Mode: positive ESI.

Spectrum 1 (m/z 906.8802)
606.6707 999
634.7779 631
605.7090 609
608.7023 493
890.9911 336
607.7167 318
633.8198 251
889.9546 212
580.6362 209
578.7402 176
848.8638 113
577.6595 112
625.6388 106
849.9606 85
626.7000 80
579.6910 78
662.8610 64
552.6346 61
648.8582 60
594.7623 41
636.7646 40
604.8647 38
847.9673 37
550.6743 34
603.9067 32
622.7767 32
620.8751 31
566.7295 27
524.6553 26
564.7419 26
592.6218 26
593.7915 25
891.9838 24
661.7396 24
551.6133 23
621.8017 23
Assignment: Best ion formula, uncertain: C58H116NO5+. This scan alone may not settle the call. tR 74.0 min.

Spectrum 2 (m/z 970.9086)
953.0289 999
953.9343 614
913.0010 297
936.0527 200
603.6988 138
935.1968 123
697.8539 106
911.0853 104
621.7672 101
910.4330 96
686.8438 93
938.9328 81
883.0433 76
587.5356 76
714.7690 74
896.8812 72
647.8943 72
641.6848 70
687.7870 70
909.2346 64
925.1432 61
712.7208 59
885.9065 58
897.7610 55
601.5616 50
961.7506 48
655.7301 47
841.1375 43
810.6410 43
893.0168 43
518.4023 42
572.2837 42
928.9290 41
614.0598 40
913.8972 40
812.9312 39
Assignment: Best ion formula, uncertain: C63H120NO5+. This scan alone may not settle the call. tR 74.0 min.

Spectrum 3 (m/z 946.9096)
673.7466 999
647.7421 583 C46H95+
929.9973 444
577.6143 117
563.6509 59
619.7125 55
929.2646 48
591.7507 38
645.7307 26
661.7383 17
675.7578 13
674.5405 12
701.7807 11
605.7509 11
Assignment: Best ion formula, uncertain: C61H120NO5+. This scan alone may not settle the call. tR 74.1 min.

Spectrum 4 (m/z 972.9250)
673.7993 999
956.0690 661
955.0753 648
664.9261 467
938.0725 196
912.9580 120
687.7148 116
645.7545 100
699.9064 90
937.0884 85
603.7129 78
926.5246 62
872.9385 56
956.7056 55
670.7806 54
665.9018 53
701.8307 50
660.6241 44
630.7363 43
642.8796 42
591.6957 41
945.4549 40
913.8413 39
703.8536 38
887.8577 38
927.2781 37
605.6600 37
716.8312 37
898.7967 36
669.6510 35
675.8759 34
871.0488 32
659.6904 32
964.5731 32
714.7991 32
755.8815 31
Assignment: Best ion formula, uncertain: C63H122NO5+. This scan alone may not settle the call. tR 74.1 min.

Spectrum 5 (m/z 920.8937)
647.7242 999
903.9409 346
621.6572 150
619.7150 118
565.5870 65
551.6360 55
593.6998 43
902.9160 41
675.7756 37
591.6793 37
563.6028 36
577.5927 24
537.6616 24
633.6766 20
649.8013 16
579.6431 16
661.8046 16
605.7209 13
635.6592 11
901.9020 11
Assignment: Best ion formula, uncertain: C59H118NO5+. This scan alone may not settle the call. tR 74.1 min.

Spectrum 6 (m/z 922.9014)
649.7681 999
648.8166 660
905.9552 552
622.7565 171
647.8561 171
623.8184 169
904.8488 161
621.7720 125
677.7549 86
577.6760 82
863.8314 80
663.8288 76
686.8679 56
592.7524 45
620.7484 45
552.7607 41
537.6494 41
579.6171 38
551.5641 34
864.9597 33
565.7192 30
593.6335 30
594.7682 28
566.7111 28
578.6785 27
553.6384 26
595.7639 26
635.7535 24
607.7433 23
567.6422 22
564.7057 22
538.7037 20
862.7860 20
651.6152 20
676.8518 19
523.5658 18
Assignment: Best ion formula, uncertain: C59H118NO5+. The selected precursor is its M+2 isotope peak. tR 74.2 min.

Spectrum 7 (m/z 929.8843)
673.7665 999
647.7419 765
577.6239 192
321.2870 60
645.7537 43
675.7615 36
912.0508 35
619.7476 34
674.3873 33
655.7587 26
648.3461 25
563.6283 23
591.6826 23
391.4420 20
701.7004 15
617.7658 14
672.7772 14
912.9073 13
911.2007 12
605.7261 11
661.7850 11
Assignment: Best ion formula, uncertain: C61H117O5+. This scan alone may not settle the call. tR 74.2 min.

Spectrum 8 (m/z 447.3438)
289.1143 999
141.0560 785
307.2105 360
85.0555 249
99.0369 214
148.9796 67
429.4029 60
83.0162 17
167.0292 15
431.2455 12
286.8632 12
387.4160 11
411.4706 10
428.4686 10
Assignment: Best ion formula, uncertain: C28H47O4+. This scan alone may not settle the call. Some main peaks are unassigned, so the spectrum may be mixed. tR 74.3 min.

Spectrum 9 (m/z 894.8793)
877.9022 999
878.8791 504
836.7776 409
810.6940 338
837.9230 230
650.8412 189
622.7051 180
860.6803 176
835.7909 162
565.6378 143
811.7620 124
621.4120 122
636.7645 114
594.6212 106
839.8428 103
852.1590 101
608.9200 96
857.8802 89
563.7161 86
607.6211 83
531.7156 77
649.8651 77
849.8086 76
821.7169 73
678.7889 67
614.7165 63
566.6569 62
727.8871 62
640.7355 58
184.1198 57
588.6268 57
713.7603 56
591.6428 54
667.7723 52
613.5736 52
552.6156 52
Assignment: Best ion formula, uncertain: C57H116NO5+. This scan alone may not settle the call. Some main peaks are unassigned, so the spectrum may be mixed. tR 74.4 min.

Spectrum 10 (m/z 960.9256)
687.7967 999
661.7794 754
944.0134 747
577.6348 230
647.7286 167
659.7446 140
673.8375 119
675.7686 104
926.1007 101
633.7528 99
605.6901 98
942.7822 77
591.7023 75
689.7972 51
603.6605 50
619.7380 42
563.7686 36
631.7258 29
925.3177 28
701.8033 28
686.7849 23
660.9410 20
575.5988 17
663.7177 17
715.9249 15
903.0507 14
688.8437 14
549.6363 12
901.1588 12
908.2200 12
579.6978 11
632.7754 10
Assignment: Best ion formula, uncertain: C62H122NO5+. This scan alone may not settle the call. tR 74.4 min.

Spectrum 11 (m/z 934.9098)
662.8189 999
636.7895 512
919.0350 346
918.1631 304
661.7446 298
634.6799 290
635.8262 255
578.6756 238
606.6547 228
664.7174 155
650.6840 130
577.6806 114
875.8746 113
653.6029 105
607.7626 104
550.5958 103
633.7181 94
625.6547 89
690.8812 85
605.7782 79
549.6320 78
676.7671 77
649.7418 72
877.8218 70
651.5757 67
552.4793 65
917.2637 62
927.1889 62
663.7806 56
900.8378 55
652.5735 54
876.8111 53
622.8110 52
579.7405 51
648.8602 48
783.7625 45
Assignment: Best ion formula, uncertain: C60H120NO5+. tR 74.6 min.

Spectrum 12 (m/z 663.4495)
551.3263 999 C34H48O4P+
495.2642 668 C30H40O4P+
607.3888 540 C38H56O4P+
663.4551 92 precursor
356.3874 77
439.2015 38
95.0850 30
97.1006 25
338.3764 24
111.1162 19
109.1006 18
239.2373 12
357.3891 12
Assignment: Tentatively Tris(2,4-di-tert-butylphenyl)phosphate, CC(C)(C)c1ccc(OP(=O)(Oc2ccc(C(C)(C)C)cc2C(C)(C)C)Oc2ccc(C(C)(C)C)cc2C(C)(C)C)c(C(C)(C)C)c1 (C42H63O4P, [M+H]+). Likely class: Organic phosphoric acids and derivatives. tR 74.6 min.
Possible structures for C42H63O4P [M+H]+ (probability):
  Tris(2,4-di-tert-butylphenyl)phosphate, CC(C)(C)c1ccc(OP(=O)(Oc2ccc(C(C)(C)C)cc2C(C)(C)C)Oc2ccc(C(C)(C)C)cc2C(C)(C)C)c(C(C)(C)C)c1: 0.53
  tris(3,5-ditert-butylphenyl) phosphate, CC(C)(C)c1cc(OP(=O)(Oc2cc(C(C)(C)C)cc(C(C)(C)C)c2)Oc2cc(C(C)(C)C)cc(C(C)(C)C)c2)cc(C(C)(C)C)c1: 0.04
  not listed: 0.43

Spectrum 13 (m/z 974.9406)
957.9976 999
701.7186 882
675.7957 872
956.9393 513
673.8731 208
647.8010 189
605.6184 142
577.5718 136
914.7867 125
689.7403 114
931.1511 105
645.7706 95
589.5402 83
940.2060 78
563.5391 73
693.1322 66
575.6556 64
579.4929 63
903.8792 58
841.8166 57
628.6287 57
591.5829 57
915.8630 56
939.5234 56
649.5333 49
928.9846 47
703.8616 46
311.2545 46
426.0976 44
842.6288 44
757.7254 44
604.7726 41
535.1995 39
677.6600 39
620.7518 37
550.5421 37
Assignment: C63H124NO5+; most likely C63H123NO5 as [M+H]+. No structure assigned. tR 74.7 min.

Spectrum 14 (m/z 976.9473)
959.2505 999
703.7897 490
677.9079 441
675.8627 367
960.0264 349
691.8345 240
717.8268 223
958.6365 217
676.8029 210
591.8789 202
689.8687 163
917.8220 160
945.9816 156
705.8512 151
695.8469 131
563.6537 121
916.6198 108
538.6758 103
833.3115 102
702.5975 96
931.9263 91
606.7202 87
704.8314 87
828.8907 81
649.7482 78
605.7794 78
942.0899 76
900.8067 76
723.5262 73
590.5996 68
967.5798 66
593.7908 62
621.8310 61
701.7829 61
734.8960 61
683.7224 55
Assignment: Best ion formula, uncertain: C63H124NO5+. The selected precursor is its M+2 isotope peak. tR 74.7 min.

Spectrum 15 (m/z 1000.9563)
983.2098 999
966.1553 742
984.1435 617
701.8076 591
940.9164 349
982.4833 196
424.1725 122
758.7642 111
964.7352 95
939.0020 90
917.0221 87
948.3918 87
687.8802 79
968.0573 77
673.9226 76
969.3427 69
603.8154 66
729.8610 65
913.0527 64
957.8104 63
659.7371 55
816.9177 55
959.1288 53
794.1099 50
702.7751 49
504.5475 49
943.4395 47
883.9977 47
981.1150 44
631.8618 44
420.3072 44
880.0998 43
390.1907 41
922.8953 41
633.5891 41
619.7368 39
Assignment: Best ion formula, uncertain: C65H126NO5+. This scan alone may not settle the call. tR 74.7 min.

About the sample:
Source: Homo sapiens
Acquired on: LTQ Orbitrap Velos
Treatment: MERS-CoV delta16 mutant infection
Material: Calu-3 2B4 cells
Time: 7 hours
Method: lipidomics, positive mode
Project: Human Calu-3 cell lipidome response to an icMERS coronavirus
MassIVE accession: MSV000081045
